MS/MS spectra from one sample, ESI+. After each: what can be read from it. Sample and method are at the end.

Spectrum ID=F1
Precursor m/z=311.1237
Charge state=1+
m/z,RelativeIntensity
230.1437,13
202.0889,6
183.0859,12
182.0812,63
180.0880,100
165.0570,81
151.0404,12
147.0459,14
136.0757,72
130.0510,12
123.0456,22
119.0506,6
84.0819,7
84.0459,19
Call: The ion is C14H19N2O6+. It comes off at 0.7 min.
Peaks:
182.0812 C9H12NO3+ (loss of C5H7NO3)
165.0570 C12H7N+•
136.0757 C8H10NO+ (loss of C6H9NO5)
130.0510 C5H8NO3+ (loss of C9H11NO3)

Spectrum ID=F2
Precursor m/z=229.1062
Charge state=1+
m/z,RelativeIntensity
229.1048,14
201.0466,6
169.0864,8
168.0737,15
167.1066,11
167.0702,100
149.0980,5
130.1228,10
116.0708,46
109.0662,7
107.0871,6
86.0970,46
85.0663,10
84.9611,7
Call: Low-mass fragments fit 86.0970 C5H12N+. Possible markers: 86.0970 (leucine or isoleucine immonium). No confident formula. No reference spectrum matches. It comes off at 0.8 min.

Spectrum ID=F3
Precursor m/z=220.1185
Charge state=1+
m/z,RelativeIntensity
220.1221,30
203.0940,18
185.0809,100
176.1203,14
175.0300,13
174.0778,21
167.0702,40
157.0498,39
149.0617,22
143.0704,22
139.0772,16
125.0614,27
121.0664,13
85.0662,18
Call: The ion is C9H18NO5+. A better scan would help confirm this. It comes off at 0.8 min.

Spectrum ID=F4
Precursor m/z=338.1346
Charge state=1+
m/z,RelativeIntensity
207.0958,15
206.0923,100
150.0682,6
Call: Candidate ion formulas, none certain: C16H21FN3O2S+, score 0.78. If right, neutral C16H20FN3O2S, [M+H]+. If C16H21FN3O2S+: assigned ions: 206.0923 C10H12N3O2+, 150.0682 C4H9FN3O2+. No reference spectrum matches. It comes off at 0.9 min.

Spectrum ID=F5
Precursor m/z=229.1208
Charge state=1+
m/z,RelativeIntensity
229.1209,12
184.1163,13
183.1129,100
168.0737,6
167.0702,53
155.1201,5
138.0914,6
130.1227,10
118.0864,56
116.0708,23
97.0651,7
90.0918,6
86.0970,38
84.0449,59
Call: Low-mass fragments fit 97.0651 C6H9O+, 90.0918 C4H12NO+, 86.0970 C5H12N+, 84.0449 C4H6NO+. Possible markers: 86.0970 (leucine or isoleucine immonium), 84.0449 (glutamate or glutamine fragment). No confident formula. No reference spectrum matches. It comes off at 0.9 min.

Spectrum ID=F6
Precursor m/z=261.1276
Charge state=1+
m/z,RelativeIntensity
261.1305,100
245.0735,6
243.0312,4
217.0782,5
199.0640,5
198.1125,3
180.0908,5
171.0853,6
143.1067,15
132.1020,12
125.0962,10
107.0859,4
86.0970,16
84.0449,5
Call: Low-mass fragments fit 132.1020 C6H14NO2+, 107.0859 C8H11+, 86.0970 C5H12N+, 84.0449 C4H6NO+. Possible markers: 86.0970 (leucine or isoleucine immonium), 84.0449 (glutamate or glutamine fragment). No confident formula. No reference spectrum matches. It comes off at 1.0 min.

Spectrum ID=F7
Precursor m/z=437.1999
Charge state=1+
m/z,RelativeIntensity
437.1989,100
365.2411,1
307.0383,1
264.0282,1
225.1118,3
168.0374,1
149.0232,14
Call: Best ion formula, uncertain: C17H34NaO11+. This ion alone may not settle the call. It comes off at 1.4 min.
Peaks:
437.1989 C17H34NaO11+ precursor
225.1118 C12H17O4+
149.0232 C8H5O3+

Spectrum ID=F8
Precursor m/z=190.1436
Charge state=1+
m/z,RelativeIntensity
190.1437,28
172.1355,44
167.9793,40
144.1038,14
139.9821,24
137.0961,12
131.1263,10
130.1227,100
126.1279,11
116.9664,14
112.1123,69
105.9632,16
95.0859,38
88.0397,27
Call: Losses from the precursor: C2H4O2 to 130.1227, CH2O2 + H2O to 126.1279. Low-mass fragments fit 126.1279 C8H16N+, 112.1123 C7H14N+, 88.0397 C3H6NO2+. No confident formula. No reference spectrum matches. It comes off at 1.7 min.

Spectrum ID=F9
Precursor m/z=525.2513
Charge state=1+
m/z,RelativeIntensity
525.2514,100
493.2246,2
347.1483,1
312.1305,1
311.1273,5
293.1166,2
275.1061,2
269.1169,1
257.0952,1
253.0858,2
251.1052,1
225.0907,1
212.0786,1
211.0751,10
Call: Likely formula C21H42O13 ([M+Na]+, ion C21H42NaO13+). This ion alone may not settle the call. It comes off at 2.0 min.
Peaks:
525.2514 C21H42NaO13+ precursor
493.2246 C20H38NaO12+ (loss of CH4O)
275.1061 C19H15O2+
269.1169 C17H17O3+
253.0858 C16H13O3+
225.0907 C15H13O2+
211.0751 C14H11O2+

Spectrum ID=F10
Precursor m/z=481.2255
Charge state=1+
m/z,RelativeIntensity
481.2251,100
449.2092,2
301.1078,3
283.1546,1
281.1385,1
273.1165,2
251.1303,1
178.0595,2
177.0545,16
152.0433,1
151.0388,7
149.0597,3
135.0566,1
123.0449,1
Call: Best ion formula, uncertain: C19H38NaO12+. This ion alone may not settle the call. It comes off at 2.0 min.
Peaks:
481.2251 C19H38NaO12+ precursor
177.0545 C10H9O3+
151.0388 C8H7O3+
149.0597 C9H9O2+
123.0449 C7H7O2+

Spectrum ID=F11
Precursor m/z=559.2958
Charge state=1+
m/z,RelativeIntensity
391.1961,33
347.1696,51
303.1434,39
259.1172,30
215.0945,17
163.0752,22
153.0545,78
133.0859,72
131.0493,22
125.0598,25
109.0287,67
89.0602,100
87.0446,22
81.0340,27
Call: Low-mass fragments fit 125.0598 C7H9O2+, 109.0287 C6H5O2+, 89.0602 C4H9O2+, 87.0446 C4H7O2+, 81.0340 C5H5O+. Possible markers: 89.0602 (polyethylene glycol unit). No confident formula. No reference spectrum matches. It comes off at 2.2 min.

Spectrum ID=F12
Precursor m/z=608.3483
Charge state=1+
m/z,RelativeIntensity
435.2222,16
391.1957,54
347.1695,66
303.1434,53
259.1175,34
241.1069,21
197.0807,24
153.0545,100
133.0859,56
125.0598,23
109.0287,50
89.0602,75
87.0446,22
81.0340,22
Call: Low-mass fragments fit 125.0598 C7H9O2+, 109.0287 C6H5O2+, 89.0602 C4H9O2+, 87.0446 C4H7O2+, 81.0340 C5H5O+. Possible markers: 89.0602 (polyethylene glycol unit). No confident formula. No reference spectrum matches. It comes off at 2.3 min.

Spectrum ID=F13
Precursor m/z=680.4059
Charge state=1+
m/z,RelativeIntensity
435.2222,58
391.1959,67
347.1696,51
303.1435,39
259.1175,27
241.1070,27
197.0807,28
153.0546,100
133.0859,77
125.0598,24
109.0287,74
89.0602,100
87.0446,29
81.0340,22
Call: Low-mass fragments fit 133.0859 C6H13O3+, 125.0598 C7H9O2+, 109.0287 C6H5O2+, 89.0602 C4H9O2+, 87.0446 C4H7O2+, 81.0340 C5H5O+. Possible markers: 133.0859 (polyethylene glycol unit), 89.0602 (polyethylene glycol unit). No confident formula. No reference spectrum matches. It comes off at 2.3 min.

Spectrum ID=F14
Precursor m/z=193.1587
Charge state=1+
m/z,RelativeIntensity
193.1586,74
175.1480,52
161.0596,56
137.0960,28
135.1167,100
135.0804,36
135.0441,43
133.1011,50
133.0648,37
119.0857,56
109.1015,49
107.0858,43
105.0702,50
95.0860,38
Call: Likely formula C13H20O ([M+H]+, ion C13H21O+). It comes off at 2.8 min.
Ranked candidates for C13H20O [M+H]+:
Ionone, CC(=O)C=CC1C(C)=CCCC1(C)C: 0.39
pseudoionone, CC(=O)C=CC=C(C)CCC=C(C)C: 0.07
none of these: 0.54
Peaks:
193.1586 C13H21O+ precursor
175.1480 C13H19+ (loss of H2O)
137.0960 C9H13O+ (loss of C4H8)
135.1167 C10H15+ (loss of C3H6O)
133.1011 C10H13+ (loss of C3H8O)
119.0857 C9H11+ (loss of C4H10O)
109.1015 C8H13+ (loss of C5H8O)
107.0858 C8H11+ (loss of C5H10O)
105.0702 C8H9+ (loss of C5H12O)
95.0860 C7H11+ (loss of C6H10O)

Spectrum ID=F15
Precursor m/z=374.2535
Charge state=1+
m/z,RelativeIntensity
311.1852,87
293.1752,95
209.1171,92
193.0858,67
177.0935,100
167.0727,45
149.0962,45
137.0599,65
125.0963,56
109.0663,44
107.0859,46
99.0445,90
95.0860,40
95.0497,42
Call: Best ion formula, uncertain: C19H36NO6+. It comes off at 2.9 min.
Peaks:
311.1852 C17H27O5+ (loss of C2H9NO)
293.1752 C17H25O4+ (loss of C2H11NO2)
193.0858 C11H13O3+ (loss of C8H23NO3)
167.0727 C12H9N+•
149.0962 C10H13O+
137.0599 C8H9O2+
107.0859 C8H11+
99.0445 C5H7O2+
95.0860 C7H11+
95.0497 C6H7O+

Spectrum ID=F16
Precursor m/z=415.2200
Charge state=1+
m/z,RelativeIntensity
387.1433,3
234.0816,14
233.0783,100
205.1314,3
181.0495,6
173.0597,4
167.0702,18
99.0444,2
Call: No confident formula. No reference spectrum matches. It comes off at 3.0 min.

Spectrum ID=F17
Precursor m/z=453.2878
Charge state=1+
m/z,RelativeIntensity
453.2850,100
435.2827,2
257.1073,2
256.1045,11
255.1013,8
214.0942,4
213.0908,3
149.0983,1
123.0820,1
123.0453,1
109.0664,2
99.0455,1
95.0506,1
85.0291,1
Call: Low-mass fragments fit 85.0291 C4H5O2+. No confident formula. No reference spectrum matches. It comes off at 3.0 min.

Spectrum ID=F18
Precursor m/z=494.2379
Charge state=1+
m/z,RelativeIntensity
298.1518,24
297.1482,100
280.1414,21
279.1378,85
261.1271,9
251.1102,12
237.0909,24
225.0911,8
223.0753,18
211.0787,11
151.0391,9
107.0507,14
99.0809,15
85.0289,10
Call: Likely formula C25H32O9 ([M+NH4]+, ion C25H36NO9+). It comes off at 3.0 min.

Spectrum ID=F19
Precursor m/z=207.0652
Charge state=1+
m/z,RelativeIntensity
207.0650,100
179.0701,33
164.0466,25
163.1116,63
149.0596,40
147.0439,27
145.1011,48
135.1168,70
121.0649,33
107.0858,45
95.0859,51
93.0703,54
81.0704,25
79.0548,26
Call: The ion is C11H11O4+. It comes off at 3.4 min.
Peaks:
207.0650 C11H11O4+ precursor
179.0701 C10H11O3+ (loss of CO)
164.0466 C9H8O3+•
149.0596 C9H9O2+ (loss of C2H2O2)
147.0439 C9H7O2+ (loss of C2H4O2)
121.0649 C8H9O+ (loss of C3H2O3)
107.0858 C8H11+ (loss of C3O4)
93.0703 C7H9+ (loss of C4H2O4)
79.0548 C6H7+ (loss of C5H4O4)

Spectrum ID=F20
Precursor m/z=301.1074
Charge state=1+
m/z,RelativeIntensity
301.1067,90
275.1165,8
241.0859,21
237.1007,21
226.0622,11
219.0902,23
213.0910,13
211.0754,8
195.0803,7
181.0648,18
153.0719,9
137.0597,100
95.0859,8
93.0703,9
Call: Best ion formula, uncertain: C17H17O5+. A better scan would help confirm this. It comes off at 3.9 min.
Peaks:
301.1067 C17H17O5+ precursor
241.0859 C15H13O3+ (loss of C2H4O2)
226.0622 C14H10O3+•
213.0910 C14H13O2+ (loss of C3H4O3)
211.0754 C14H11O2+ (loss of C3H6O3)
195.0803 C14H11O+ (loss of C3H6O4)
181.0648 C13H9O+ (loss of C4H8O4)
137.0597 C8H9O2+ (loss of C9H8O3)
95.0859 C7H11+
93.0703 C7H9+

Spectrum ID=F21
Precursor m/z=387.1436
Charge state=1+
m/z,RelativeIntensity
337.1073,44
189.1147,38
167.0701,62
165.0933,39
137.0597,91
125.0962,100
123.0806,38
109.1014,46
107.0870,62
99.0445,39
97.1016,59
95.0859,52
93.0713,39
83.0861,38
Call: Best ion formula, uncertain: C21H23O7+. A better scan would help confirm this. It comes off at 3.9 min.
Peaks:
337.1073 C20H17O5+ (loss of CH6O2)
167.0701 C9H11O3+
137.0597 C8H9O2+
109.1014 C8H13+
99.0445 C5H7O2+
97.1016 C7H13+
95.0859 C7H11+
83.0861 C6H11+

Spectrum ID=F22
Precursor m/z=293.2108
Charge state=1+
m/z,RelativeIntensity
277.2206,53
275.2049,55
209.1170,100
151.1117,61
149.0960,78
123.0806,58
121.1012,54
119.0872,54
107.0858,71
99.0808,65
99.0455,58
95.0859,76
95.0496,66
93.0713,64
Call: Low-mass fragments fit 121.1012 C9H13+, 107.0858 C8H11+, 99.0808 C6H11O+, 95.0859 C7H11+, 95.0496 C6H7O+. Candidate ion formulas, none certain: C18H29O3+, score 0.36. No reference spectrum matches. It comes off at 4.1 min.

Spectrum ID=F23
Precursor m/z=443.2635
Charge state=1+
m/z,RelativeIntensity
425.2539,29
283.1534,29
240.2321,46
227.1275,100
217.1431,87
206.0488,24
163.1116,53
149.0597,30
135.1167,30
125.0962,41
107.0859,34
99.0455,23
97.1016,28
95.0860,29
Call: Likely formula C23H38O8 ([M+H]+, ion C23H39O8+). It comes off at 4.2 min.
Peaks:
425.2539 C23H37O7+ (loss of H2O)
283.1534 C15H23O5+ (loss of C8H16O3)
227.1275 C12H19O4+
217.1431 C11H21O4+
163.1116 C11H15O+
149.0597 C9H9O2+
135.1167 C10H15+
107.0859 C8H11+
97.1016 C7H13+
95.0860 C7H11+

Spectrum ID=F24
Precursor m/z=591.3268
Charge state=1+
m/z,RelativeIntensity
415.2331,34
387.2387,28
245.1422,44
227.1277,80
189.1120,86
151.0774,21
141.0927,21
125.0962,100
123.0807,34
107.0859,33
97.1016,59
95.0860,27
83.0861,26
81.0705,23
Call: Low-mass fragments fit 107.0859 C8H11+, 97.1016 C7H13+, 95.0860 C7H11+, 83.0861 C6H11+, 81.0705 C6H9+. Candidate ion formulas, none certain: C31H47N2O9+, score 0.34. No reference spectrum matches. It comes off at 4.3 min.

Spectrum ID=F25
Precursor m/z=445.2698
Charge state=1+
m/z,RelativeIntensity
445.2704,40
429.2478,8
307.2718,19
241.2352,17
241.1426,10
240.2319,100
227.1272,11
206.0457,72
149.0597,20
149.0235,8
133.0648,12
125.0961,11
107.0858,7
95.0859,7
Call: [M+Na]+ of C20H42N2O5S; probably CCCCCCCCCCCC(=O)NCCC[N+](C)(C)CC(O)CS(=O)(=O)[O-] or a near isomer. It comes off at 4.3 min.
Ranked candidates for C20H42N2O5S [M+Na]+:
CCCCCCCCCCCC(=O)NCCC[N+](C)(C)CC(O)CS(=O)(=O)[O-]: 0.71
none of these: 0.29
Peaks:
445.2704 C20H42N2NaO5S+ precursor
307.2718 C17H36N2NaO+ (loss of C3H6O4S)
241.1426 C13H21O4+
240.2319 C15H30NO+
227.1272 C12H19O4+
149.0597 C9H9O2+
149.0235 C8H5O3+
133.0648 C9H9O+
107.0858 C8H11+
95.0859 C7H11+

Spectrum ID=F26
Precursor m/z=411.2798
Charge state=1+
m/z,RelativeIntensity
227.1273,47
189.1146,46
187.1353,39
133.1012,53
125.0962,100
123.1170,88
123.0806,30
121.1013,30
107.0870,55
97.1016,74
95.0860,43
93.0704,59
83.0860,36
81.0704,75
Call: Low-mass fragments fit 133.1012 C10H13+, 123.1170 C9H15+, 121.1013 C9H13+, 97.1016 C7H13+, 95.0860 C7H11+, 93.0704 C7H9+, 83.0860 C6H11+, 81.0704 C6H9+. No confident formula. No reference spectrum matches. It comes off at 4.4 min.

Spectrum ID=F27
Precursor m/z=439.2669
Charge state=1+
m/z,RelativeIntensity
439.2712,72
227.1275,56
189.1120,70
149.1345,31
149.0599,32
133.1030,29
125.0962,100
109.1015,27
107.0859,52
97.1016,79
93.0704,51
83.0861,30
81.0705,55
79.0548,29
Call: Best ion formula, uncertain: C24H39O7+. It comes off at 4.5 min.
Peaks:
439.2712 C24H39O7+ precursor
227.1275 C12H19O4+
189.1120 C9H17O4+
149.0599 C9H9O2+
109.1015 C8H13+
107.0859 C8H11+
97.1016 C7H13+
93.0704 C7H9+
83.0861 C6H11+
81.0705 C6H9+
79.0548 C6H7+

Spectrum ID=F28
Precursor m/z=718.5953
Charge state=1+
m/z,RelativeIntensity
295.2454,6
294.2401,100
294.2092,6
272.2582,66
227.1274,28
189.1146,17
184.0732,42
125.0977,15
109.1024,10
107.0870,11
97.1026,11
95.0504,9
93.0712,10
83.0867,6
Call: No confident formula. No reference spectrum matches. It comes off at 4.5 min.

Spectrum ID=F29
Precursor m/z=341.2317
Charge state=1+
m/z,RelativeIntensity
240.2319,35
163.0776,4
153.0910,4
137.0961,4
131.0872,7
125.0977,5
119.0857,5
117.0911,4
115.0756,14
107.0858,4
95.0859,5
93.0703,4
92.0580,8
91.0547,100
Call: Likely formula C19H32O5 ([M+H]+, ion C19H33O5+). Likely class: Benzene and substituted derivatives. It comes off at 4.6 min.
Peaks:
153.0910 C9H13O2+ (loss of C10H20O3)
137.0961 C9H13O+
119.0857 C9H11+
117.0911 C6H13O2+
115.0756 C6H11O2+
107.0858 C8H11+
95.0859 C7H11+
93.0703 C7H9+
91.0547 C7H7+

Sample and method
Species: Homo sapiens
Acquired on: Q Exactive
Preparation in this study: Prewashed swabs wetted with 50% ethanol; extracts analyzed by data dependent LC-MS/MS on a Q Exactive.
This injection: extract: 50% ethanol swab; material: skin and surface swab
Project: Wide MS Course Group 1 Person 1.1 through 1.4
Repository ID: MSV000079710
